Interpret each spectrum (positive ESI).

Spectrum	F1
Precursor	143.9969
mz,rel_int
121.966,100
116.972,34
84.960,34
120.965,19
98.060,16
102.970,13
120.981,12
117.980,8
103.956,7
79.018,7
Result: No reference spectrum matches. No confident formula. Low-mass fragments fit 79.018 C5H3O+. Retention 10.2 min.

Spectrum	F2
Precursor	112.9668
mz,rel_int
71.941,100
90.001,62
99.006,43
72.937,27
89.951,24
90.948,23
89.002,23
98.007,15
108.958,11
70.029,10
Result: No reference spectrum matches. No confident formula. Retention 10.2 min.

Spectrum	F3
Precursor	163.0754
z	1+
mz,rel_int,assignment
105.034,100,C7H5O+
135.044,22,C8H7O2+
145.065,22,C10H9O+
163.075,22,C10H11O2+ (precursor)
117.070,17,C9H9+
145.028,11,
89.039,10,C7H5+
117.033,9,C8H5O+
113.964,7,
116.966,7,
Result: Ion formula C10H11O2+; adduct and structure open. This scan alone may not settle the call. Confidence 0.98. Retention 10.2 min.

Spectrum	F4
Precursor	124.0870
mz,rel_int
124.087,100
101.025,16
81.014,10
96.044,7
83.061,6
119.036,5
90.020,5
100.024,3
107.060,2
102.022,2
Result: Ion formula C6H10N3+; adduct and structure open. Retention 10.4 min.

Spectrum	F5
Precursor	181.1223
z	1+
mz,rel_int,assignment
181.122,100,C11H17O2+ (precursor)
116.972,50,
135.117,33,C10H15+
163.112,24,C11H15O+
107.086,20,C8H11+
139.988,14,
121.101,12,C9H13+
95.086,10,C7H11+
93.070,9,C7H9+
145.101,8,C11H13+
Result: Likely Dihydroactinidiolide, CC1(C)CCCC2(C)OC(=O)C=C12 (C11H16O2, [M+H]+). Confidence 0.88. Retention 10.5 min.
Candidates for C11H16O2 [M+H]+, with the chance of each: Dihydroactinidiolide, CC1(C)CCCC2(C)OC(=O)C=C12, p=0.88; something else, p=0.12

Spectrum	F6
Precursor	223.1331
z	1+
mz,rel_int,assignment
223.133,100,C13H19O3+ (precursor)
177.127,24,C12H17O+
97.065,12,C6H9O+
81.070,11,C6H9+
205.123,11,C13H17O2+
149.060,10,C9H9O2+
159.117,8,C12H15+
155.975,6,
135.117,6,C10H15+
119.085,4,C9H11+
Result: C13H19O3+; most likely C13H18O3 as [M+H]+. No structure assigned. This scan alone may not settle the call. Confidence 0.76. Retention 10.5 min.

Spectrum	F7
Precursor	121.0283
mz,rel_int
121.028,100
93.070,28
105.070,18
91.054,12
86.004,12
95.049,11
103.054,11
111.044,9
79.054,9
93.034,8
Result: Ion formula C7H5O2+; adduct and structure open. Retention 11.1 min.

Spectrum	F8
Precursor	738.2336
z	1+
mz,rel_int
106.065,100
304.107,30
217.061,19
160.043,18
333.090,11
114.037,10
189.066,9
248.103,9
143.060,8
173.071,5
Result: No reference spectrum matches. No confident formula. Low-mass fragments fit 143.060 C9H7N2+, 106.065 C7H8N+. Retention 11.2 min.

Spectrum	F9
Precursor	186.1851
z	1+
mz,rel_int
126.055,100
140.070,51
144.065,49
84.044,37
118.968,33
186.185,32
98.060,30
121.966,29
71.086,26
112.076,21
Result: Best ion formula, uncertain: C11H24NO+. Some main peaks are unassigned, so the spectrum may be mixed. Retention 11.2 min.

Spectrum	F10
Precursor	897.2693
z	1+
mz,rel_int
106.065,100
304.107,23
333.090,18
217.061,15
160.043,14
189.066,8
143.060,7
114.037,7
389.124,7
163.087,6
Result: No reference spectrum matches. No confident formula. Low-mass fragments fit 143.060 C9H7N2+, 106.065 C7H8N+. Retention 11.2 min.

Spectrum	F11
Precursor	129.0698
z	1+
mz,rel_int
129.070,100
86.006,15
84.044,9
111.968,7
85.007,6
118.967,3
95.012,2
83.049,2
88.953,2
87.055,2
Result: Best ion formula, uncertain: C10H9+. Retention 11.3 min.

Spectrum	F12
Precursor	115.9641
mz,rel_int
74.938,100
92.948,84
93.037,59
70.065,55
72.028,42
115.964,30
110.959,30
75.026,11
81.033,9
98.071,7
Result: Reads as inorganic or metal-containing ion. Confidence 0.80. Retention 11.4 min.

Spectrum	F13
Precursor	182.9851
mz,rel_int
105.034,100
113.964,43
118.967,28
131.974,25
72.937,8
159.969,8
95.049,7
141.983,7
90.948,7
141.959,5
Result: Reads as inorganic or metal-containing ion. Confidence 0.80. Retention 11.4 min.

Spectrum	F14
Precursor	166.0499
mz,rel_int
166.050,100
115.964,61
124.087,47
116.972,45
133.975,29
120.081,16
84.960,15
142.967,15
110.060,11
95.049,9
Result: Best ion formula, uncertain: C8H8NO3+. Some main peaks are unassigned, so the spectrum may be mixed. Retention 11.5 min.

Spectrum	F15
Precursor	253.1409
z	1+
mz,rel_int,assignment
253.141,100,C12H22NaO4+ (precursor)
95.086,11,C7H11+
141.091,11,C8H13O2+
81.070,6,C6H9+
211.095,5,C9H16NaO4+
109.101,5,C8H13+
193.159,4,
155.975,4,
105.070,4,C8H9+
111.081,4,C7H11O+
Result: Best ion formula, uncertain: C12H22NaO4+. Confidence 0.70. Retention 11.5 min.
Candidates for C12H22O4 [M+Na]+, with the chance of each: Dodecanedioic acid, O=C(O)CCCCCCCCCCC(=O)O, p=0.33; something else, p=0.67

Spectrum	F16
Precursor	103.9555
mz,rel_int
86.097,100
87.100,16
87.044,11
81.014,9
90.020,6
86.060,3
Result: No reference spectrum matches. No confident formula. Retention 11.5 min.

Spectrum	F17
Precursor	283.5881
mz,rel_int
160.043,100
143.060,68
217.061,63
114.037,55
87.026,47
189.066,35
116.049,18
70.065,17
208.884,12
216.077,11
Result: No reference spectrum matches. No confident formula. Low-mass fragments fit 70.065 C4H8N+. Retention 11.7 min.

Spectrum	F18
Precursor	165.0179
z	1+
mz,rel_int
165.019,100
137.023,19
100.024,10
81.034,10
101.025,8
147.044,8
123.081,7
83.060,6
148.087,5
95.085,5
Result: Ion formula C8H5O4+; adduct and structure open. Retention 11.8 min.

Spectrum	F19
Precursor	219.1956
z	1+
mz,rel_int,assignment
89.060,100,
101.096,24,C6H13O+
83.086,19,C6H11+
107.070,16,C4H11O3+
190.954,13,
172.942,7,
203.143,6,
121.102,5,
145.122,4,C8H17O2+
163.133,3,
Result: [M+H]+ of C12H26O3; best candidate, uncertain: 1-[2-(2-butoxyethoxy)ethoxy]butane, CCCCOCCOCCOCCCC. Confidence 0.70. Retention 11.9 min.
Candidates for C12H26O3 [M+H]+, with the chance of each: 1-[2-(2-butoxyethoxy)ethoxy]butane, CCCCOCCOCCOCCCC, p=0.70; something else, p=0.30

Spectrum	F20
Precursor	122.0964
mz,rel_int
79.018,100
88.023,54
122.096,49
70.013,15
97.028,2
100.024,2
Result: Best ion formula, uncertain: C8H12N+. The call may need more than this one scan. Some main peaks are unassigned, so the spectrum may be mixed. Retention 11.9 min.

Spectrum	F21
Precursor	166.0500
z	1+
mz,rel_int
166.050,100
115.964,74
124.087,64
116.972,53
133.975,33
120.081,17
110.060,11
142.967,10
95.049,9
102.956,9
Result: Best ion formula, uncertain: C8H8NO3+. Some main peaks are unassigned, so the spectrum may be mixed. Retention 12.1 min.

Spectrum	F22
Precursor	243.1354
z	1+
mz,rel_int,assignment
243.136,100,C14H20NaO2+ (precursor)
71.086,4,C5H11+
85.101,4,C6H13+
198.113,4,
95.085,4,C7H11+
Result: Best ion formula, uncertain: C14H20NaO2+. Another ion of the same compound would help confirm this. Confidence 0.54. Retention 12.1 min.

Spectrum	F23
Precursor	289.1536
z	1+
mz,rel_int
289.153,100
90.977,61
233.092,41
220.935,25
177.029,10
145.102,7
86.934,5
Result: Best ion formula, uncertain: C12H27NaO4P+. Retention 12.1 min.

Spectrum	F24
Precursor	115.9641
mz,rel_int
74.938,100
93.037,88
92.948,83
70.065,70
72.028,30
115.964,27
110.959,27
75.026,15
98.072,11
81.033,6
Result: Reads as inorganic or metal-containing ion. Confidence 0.80. Retention 12.2 min.

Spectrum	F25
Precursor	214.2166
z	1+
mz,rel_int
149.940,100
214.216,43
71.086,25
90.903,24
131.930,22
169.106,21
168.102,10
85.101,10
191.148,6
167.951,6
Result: Best ion formula, uncertain: C13H28NO+. The call may need more than this one scan. Some main peaks are unassigned, so the spectrum may be mixed. Retention 12.3 min.

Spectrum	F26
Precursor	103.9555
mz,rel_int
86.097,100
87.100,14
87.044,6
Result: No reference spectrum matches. No confident formula. Retention 12.3 min.

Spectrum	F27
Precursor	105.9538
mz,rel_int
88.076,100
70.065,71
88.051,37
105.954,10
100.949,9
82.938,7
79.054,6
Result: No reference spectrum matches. No confident formula. Retention 12.3 min.

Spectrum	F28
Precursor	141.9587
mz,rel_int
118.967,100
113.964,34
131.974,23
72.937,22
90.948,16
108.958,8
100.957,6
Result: Reads as chromium adduct ion (CrC2H4NO3+). Confidence 0.67. Retention 12.8 min.

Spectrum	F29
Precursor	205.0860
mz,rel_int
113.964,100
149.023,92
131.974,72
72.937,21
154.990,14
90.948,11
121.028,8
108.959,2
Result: Ion formula C12H13O3+; adduct and structure open. Some main peaks are unassigned, so the spectrum may be mixed. Retention 12.8 min.

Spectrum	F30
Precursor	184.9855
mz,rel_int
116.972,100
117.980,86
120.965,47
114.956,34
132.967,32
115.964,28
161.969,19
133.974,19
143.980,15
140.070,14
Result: Reads as inorganic or metal-containing ion. Confidence 0.80. Retention 12.8 min.

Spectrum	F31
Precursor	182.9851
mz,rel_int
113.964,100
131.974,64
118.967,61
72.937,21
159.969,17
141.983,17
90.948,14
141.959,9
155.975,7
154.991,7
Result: Reads as inorganic or metal-containing ion. Confidence 0.80. Retention 13.0 min.

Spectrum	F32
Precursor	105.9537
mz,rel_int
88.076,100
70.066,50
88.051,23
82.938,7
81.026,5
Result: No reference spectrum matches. No confident formula. Retention 13.1 min.

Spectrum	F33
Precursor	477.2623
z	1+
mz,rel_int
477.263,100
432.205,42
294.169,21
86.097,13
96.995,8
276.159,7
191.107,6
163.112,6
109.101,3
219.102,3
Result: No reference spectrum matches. No confident formula. Precursor loses C2H7N to 432.205. Low-mass fragments fit 163.112 C11H15O+, 109.101 C8H13+, 86.097 C5H12N+. Retention 13.4 min.

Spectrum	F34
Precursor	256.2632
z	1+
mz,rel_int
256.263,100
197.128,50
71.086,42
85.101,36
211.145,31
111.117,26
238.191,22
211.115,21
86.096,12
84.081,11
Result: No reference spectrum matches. No confident formula. Low-mass fragments fit 111.117 C8H15+, 86.096 C5H12N+, 85.101 C6H13+, 84.081 C5H10N+, 71.086 C5H11+. Retention 13.5 min.

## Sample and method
Instrument: Q Exactive
Run details: method: Scherzo column, positive ESI, Q Exactive; run type: blank
Dataset: Tomato Endophyte Positive Mode
